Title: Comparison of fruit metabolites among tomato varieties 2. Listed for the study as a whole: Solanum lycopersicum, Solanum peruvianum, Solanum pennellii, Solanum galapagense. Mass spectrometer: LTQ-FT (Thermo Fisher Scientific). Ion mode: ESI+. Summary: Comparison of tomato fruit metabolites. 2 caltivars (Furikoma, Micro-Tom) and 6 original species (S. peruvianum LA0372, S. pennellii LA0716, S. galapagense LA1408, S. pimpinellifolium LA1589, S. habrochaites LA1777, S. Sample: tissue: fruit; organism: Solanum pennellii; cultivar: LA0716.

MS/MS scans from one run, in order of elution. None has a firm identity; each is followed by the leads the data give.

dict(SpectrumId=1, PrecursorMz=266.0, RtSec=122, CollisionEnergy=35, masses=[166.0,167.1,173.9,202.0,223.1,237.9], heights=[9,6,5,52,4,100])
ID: Reads as inorganic or metal-containing ion. This scan alone may not settle the call. Estimated probability 0.78.

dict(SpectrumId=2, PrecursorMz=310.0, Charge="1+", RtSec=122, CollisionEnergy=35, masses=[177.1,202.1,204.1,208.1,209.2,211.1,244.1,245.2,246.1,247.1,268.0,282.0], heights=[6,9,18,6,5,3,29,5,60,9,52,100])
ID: Reads as inorganic or metal-containing ion. This scan alone may not settle the call. Estimated probability 0.78.

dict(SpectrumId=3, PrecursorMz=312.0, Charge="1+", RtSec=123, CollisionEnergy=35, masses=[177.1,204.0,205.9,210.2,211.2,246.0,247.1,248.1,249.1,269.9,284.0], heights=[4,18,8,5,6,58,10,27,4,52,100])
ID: Reads as inorganic or metal-containing ion. This scan alone may not settle the call. Estimated probability 0.78.

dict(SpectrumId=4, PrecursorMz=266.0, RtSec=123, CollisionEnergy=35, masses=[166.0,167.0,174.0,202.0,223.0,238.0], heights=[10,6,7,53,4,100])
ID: Reads as inorganic or metal-containing ion. This scan alone may not settle the call. Estimated probability 0.78.

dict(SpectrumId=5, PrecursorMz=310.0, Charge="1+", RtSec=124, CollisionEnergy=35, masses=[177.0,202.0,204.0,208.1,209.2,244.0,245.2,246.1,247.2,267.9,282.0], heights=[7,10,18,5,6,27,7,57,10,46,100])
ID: Reads as inorganic or metal-containing ion. This scan alone may not settle the call. Estimated probability 0.78.

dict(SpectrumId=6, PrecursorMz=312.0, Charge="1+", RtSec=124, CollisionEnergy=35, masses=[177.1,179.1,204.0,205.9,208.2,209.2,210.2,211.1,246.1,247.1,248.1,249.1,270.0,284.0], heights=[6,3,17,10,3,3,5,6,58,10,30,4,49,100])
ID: Reads as inorganic or metal-containing ion. This scan alone may not settle the call. Estimated probability 0.78.

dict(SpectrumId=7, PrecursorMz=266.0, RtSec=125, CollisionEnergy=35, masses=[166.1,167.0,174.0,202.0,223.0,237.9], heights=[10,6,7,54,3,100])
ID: Reads as inorganic or metal-containing ion. This scan alone may not settle the call. Estimated probability 0.78.

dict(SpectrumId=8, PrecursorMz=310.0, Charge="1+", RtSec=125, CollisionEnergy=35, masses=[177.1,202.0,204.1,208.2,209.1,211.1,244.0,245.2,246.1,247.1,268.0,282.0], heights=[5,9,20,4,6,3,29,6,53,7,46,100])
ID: Reads as inorganic or metal-containing ion. This scan alone may not settle the call. Estimated probability 0.78.

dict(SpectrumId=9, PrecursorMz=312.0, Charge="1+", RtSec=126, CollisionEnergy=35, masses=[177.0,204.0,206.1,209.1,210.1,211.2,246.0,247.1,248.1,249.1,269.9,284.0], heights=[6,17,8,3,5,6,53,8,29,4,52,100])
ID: Reads as inorganic or metal-containing ion. This scan alone may not settle the call. Estimated probability 0.78.

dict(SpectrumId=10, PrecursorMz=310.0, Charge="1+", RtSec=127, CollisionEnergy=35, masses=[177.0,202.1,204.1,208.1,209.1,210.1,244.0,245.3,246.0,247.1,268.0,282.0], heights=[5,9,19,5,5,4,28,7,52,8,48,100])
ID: Reads as inorganic or metal-containing ion. This scan alone may not settle the call. Estimated probability 0.78.

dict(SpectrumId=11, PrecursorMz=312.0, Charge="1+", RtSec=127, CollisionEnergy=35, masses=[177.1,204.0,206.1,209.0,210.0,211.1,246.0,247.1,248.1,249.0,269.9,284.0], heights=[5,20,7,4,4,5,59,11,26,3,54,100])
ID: Reads as inorganic or metal-containing ion. This scan alone may not settle the call. Estimated probability 0.78.

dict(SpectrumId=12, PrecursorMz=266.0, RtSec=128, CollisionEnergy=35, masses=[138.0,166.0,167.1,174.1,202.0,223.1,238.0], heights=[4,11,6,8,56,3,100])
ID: Reads as inorganic or metal-containing ion. This scan alone may not settle the call. Estimated probability 0.78.

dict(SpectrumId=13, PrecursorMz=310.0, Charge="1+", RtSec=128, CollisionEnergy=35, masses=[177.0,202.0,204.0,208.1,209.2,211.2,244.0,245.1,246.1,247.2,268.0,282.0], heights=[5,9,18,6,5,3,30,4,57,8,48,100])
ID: Reads as inorganic or metal-containing ion. This scan alone may not settle the call. Estimated probability 0.78.

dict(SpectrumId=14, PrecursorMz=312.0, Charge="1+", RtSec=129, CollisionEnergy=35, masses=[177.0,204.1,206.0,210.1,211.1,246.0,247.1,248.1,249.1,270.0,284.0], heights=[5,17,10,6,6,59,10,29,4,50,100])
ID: Reads as inorganic or metal-containing ion. This scan alone may not settle the call. Estimated probability 0.78.

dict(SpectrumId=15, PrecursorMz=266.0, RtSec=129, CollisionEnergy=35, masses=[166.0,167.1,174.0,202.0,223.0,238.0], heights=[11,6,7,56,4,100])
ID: Reads as inorganic or metal-containing ion. This scan alone may not settle the call. Estimated probability 0.78.

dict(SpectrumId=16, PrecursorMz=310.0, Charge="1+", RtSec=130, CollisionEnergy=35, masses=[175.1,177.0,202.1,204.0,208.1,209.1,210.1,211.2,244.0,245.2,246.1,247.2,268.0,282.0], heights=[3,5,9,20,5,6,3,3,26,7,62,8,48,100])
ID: Reads as inorganic or metal-containing ion. This scan alone may not settle the call. Estimated probability 0.78.

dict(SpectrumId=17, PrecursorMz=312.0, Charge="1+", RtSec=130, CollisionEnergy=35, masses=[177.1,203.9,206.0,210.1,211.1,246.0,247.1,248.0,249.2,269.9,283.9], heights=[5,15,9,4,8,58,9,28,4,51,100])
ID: Reads as inorganic or metal-containing ion. This scan alone may not settle the call. Estimated probability 0.78.

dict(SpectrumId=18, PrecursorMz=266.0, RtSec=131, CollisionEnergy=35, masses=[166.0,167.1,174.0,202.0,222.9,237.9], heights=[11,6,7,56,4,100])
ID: Reads as inorganic or metal-containing ion. This scan alone may not settle the call. Estimated probability 0.78.

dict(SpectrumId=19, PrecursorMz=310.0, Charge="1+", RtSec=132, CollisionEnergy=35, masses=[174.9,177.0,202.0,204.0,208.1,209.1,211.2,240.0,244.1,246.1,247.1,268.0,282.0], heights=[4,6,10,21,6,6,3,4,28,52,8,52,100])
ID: Reads as inorganic or metal-containing ion. This scan alone may not settle the call. Estimated probability 0.78.

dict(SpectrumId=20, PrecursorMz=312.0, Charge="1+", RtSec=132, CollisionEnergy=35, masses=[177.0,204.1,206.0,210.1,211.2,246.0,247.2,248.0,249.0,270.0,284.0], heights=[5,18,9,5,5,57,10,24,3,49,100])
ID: Reads as inorganic or metal-containing ion. This scan alone may not settle the call. Estimated probability 0.78.

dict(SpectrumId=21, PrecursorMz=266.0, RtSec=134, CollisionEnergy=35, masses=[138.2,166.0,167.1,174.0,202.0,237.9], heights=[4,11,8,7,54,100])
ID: Reads as inorganic or metal-containing ion. This scan alone may not settle the call. Estimated probability 0.78.

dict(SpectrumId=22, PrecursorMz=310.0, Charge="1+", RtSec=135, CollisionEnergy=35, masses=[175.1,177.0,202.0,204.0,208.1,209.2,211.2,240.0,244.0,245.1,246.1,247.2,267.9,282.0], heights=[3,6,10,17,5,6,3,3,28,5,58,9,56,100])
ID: Reads as inorganic or metal-containing ion. This scan alone may not settle the call. Estimated probability 0.78.
